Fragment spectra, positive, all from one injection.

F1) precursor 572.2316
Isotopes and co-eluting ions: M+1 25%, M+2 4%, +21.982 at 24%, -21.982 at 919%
(73.028 1) = C3H5O2+;(85.101 1) = C6H13+;(89.059 8) = C4H9O2+;(126.949 1);(133.085 4) = C6H13O3+;(164.863 1);(177.111 2) = C8H17O4+;(210.070 1) = C5H12N3O6+;(258.177 1);(334.136 3) = C14H21N3NaO5+;(352.147 6) = C14H23N3NaO6+;(408.945 1);(439.195 2);(469.204 10) = C22H30N4NaO6+;(497.200 2);(515.210 7) = C23H32N4NaO8+ (loss of C2H3NO);(517.442 1);(554.219 4) = C25H33N5NaO8+ (loss of H2O);(572.231 100) = precursor
Annotation?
C25H35N5NaO9+; most likely C25H35N5O9 as [M+Na]+. No structure assigned. Likely class: Polypeptides. Estimated probability 0.89. RT 7.7 min. Collision energy 35.

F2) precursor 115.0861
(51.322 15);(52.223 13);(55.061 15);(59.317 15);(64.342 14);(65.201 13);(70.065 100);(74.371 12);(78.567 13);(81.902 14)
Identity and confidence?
C5H11N2O+; most likely C5H10N2O as [M+H]+. No structure assigned. Some main peaks are unassigned, so the spectrum may be mixed. RT 7.8 min. Collision energy 35.

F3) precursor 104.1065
(58.065 22) = C3H8N+ (loss of C2H6O);(60.080 52) = C3H10N+ (loss of C2H4O);(82.574 4);(104.107 100) = precursor
Which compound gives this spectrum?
[M]+ of C5H14NO; best candidate, uncertain: Choline, C[N+](C)(C)CCO. Likely class: Organonitrogen compounds. Estimated probability 0.58. RT 7.8 min. Collision energy 35.
Possible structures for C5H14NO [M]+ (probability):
Choline, C[N+](C)(C)CCO, p=0.58
something else, p=0.42

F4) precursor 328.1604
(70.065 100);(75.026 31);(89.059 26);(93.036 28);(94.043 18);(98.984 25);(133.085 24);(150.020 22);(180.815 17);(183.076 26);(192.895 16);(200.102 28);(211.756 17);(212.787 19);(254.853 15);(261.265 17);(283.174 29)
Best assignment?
Ion formula probably C13H22N5O5+. Some main peaks are unassigned, so the spectrum may be mixed. The spectrum may be mixed. RT 7.8 min. Collision energy 35.

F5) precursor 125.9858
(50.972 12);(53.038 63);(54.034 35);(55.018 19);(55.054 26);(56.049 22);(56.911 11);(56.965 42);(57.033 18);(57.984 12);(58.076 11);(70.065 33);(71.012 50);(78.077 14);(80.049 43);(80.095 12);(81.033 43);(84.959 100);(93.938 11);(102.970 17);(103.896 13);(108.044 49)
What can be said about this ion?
No formula scored well. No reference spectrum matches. The spectrum may be mixed. RT 7.8 min. Collision energy 35.

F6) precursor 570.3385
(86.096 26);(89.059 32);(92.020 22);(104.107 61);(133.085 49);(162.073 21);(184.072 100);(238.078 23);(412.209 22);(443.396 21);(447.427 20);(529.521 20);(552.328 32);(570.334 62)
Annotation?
Neutral losses: H2O to 552.328. No formula scored well. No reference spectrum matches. The spectrum may be mixed. RT 7.8 min. Collision energy 35.

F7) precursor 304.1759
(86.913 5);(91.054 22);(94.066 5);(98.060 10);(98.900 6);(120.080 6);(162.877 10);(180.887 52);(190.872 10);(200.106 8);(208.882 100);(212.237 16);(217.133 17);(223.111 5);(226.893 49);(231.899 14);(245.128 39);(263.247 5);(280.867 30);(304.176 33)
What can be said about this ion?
No formula scored well. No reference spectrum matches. The spectrum may be mixed. RT 7.8 min. Collision energy 35.

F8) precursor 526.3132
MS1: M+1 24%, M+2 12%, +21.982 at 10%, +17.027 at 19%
(74.902 7);(88.039 14) = C3H6NO2+;(89.059 30) = C4H9O2+;(98.984 11) = H4O4P+;(106.049 15) = C3H8NO3+;(133.085 15) = C6H13O3+;(155.010 18) = C3H8O5P+;(185.912 9);(199.822 8);(327.200 22);(341.304 100) = C21H41O3+;(381.971 8);(421.271 28);(473.004 8)
Identity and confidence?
Probably LPS 18:0, C24H48NO9P, as [M+H]+. Estimated probability 0.86. RT 7.8 min. Collision energy 35.

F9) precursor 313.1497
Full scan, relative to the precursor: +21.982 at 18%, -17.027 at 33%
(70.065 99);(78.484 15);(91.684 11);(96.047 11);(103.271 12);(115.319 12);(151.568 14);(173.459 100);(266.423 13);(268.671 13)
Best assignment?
Ion formula probably C13H21N4O5+. A better scan would help confirm this. Some main peaks are unassigned, so the spectrum may be mixed. RT 7.8 min. Collision energy 35.

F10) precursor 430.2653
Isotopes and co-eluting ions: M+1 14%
(86.096 100) = C5H12N+;(219.934 18);(248.055 17);(260.758 18);(333.886 19);(342.898 21)
What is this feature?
Ion formula probably C19H36N5O6+. A better scan would help confirm this. Estimated probability 0.70. RT 7.9 min. Collision energy 35.

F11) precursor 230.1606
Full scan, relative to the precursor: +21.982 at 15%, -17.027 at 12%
(58.065 13) = C3H8N+;(72.080 54) = C4H10N+;(97.075 10) = C5H9N2+;(100.075 100) = C5H10NO+;(107.099 12);(114.102 29) = C5H12N3+;(117.956 12);(143.117 18) = C7H15N2O+ (loss of C2H5N3O);(171.112 14) = C8H15N2O2+ (loss of CH5N3);(230.160 66) = precursor
Best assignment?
C9H20N5O2+; most likely C9H19N5O2 as [M+H]+. No structure assigned. Estimated probability 0.74. RT 7.9 min. Collision energy 35.
Possible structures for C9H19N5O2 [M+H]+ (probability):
CC(=O)NCC(=O)NCCCCNC(=N)N (in silico), p=0.09
CC(NC=O)C(=O)NCCCCNC(=N)N (in silico), p=0.04
CCNC(=O)C(=O)NCCCCNC(=N)N (in silico), p=0.03
something else, p=0.84

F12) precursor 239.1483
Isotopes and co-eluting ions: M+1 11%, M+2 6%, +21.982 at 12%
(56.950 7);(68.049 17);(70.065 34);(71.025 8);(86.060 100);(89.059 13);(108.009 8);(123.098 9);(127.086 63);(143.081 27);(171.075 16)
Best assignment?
No formula scored well. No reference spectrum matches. RT 7.9 min. Collision energy 35.

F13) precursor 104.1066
(58.065 22) = C3H8N+ (loss of C2H6O);(60.080 57) = C3H10N+ (loss of C2H4O);(68.415 4);(88.389 4);(89.804 5);(91.241 4);(104.107 100) = precursor
What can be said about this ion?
[M]+ of C5H14NO; best candidate, uncertain: Choline, C[N+](C)(C)CCO. Likely class: Organonitrogen compounds. Estimated probability 0.58. RT 7.9 min. Collision energy 35.
Possible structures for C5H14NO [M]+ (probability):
Choline, C[N+](C)(C)CCO, p=0.58
something else, p=0.42

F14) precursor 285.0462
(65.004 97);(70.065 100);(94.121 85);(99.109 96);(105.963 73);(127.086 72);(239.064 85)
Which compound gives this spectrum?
Ion formula probably C10H13N4O2S2+. A better scan would help confirm this. Some main peaks are unassigned, so the spectrum may be mixed. RT 8.0 min. Collision energy 35.

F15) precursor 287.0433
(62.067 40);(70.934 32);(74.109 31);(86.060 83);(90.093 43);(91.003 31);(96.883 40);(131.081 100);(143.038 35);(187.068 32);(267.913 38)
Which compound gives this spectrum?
Ion formula probably C10H13N4O2S2+. The selected precursor is its M+2 isotope peak. RT 8.0 min. Collision energy 35.

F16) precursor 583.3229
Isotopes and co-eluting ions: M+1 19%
(89.059 62) = C4H9O2+;(133.086 31) = C6H13O3+;(140.179 28);(155.010 100) = C3H8O5P+;(203.078 33);(327.166 32);(341.305 82)
What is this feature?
Probably LPI 18:0, C27H53O12P, as [M+H-H2O]+. A better scan would help confirm this. Estimated probability 0.71. RT 8.0 min. Collision energy 35.

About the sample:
Organism: Homo sapiens
MS platform: Obitrap ID-X Tribrid
Study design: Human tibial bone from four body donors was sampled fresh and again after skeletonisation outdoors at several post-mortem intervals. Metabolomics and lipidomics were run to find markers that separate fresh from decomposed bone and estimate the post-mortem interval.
Method: HILIC, positive ESI, metabolomics
Time: 2-10 days (fresh, pre-placement)
Clinical group: deceased body donor
Decomposition stage: Fresh
Material: tibial bone
Data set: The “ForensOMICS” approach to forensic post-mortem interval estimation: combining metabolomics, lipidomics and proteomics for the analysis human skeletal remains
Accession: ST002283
